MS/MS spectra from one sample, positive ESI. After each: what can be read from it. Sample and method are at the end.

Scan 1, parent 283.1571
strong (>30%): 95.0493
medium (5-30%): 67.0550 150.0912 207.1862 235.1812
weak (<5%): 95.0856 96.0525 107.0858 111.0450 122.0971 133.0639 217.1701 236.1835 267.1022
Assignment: Ion C15H23O5+, likely [M+H]+ of C15H22O5; structure open. Estimated probability 0.78. It comes off at 27.9 min.
Peak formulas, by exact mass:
- 95.0493 C6H7O+
- 67.0550 C5H7+

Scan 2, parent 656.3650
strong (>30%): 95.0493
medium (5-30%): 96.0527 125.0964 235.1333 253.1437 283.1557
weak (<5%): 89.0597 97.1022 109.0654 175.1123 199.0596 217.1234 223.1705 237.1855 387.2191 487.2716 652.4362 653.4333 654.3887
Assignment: Tentative formulas, best first: C40H50NO7+ (score 0.11, explains 84%). It comes off at 27.9 min.

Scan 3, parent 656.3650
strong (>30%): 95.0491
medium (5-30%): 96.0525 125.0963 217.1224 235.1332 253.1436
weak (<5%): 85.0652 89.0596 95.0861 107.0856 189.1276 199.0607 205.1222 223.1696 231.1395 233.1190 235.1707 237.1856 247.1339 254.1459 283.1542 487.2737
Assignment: Tentative formulas, best first: C40H50NO7+ (score 0.22, explains 91%). It comes off at 28.0 min.

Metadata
Sample origin: Nocardia
MS platform: maXis
Preparation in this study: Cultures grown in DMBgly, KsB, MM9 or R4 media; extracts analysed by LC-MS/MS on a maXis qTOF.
Medium: MM9
Strain: IFM0406
Project: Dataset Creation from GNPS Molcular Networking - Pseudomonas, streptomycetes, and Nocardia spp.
